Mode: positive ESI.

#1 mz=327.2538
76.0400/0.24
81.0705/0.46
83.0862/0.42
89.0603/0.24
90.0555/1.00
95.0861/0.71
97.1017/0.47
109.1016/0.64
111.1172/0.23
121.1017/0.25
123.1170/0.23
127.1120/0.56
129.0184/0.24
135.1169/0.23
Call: Tentative composition C19H35O4+. Estimated probability 0.83. Elutes at 5.7 min.
Fragment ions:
- 81.0705: C6H9+
- 83.0862: C6H11+
- 95.0861: C7H11+
- 97.1017: C7H13+
- 109.1016: C8H13+
- 111.1172: C8H15+
- 121.1017: C9H13+
- 123.1170: C9H15+
- 127.1120: C8H15O+
- 129.0184: C5H5O4+
- 135.1169: C10H15+

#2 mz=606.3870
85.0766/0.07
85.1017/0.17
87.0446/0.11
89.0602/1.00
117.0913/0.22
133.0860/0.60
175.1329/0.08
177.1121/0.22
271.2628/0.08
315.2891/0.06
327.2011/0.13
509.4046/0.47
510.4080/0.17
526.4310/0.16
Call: Ion C27H60NO11S+, likely [M+NH4]+ of C27H56O11S; structure open. Class: Organic sulfuric acids and derivatives. Estimated probability 0.90. Elutes at 5.8 min.
Candidates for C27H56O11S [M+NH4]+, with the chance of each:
- 0.47 CCCCCCCCCCCCCOCCOCCOCCOCCOCCOCCOCCOS(=O)(=O)O
- 0.53 something else
Fragment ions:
- 85.1017: C6H13+
- 87.0446: C4H7O2+
- 89.0602: C4H9O2+
- 117.0913: C6H13O2+
- 133.0860: C6H13O3+
- 175.1329: C9H19O3+
- 177.1121: C8H17O4+
- 271.2628: C17H35O2+
- 315.2891: C19H39O3+
- 509.4046: C27H57O8+

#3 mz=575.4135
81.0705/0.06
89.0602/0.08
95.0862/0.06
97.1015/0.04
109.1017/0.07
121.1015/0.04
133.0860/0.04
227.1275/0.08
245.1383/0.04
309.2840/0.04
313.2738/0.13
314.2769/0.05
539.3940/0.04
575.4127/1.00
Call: Tentative composition C29H60NaO9+. Another ion of the same compound would help confirm this. Estimated probability 0.72. Elutes at 5.8 min.
Fragment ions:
- 81.0705: C6H9+
- 89.0602: C4H9O2+
- 95.0862: C7H11+
- 97.1015: C7H13+
- 109.1017: C8H13+
- 121.1015: C9H13+
- 133.0860: C6H13O3+
- 227.1275: C12H19O4+
- 245.1383: C12H21O5+
- 313.2738: C19H37O3+
- 575.4127: C29H60NaO9+ (precursor)

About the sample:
Source: Homo sapiens
Mass spectrometer: Q Exactive
Preparation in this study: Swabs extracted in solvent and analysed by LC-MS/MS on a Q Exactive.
Run details: material: skin swab
Project: MS Group 3 through 3
Tags: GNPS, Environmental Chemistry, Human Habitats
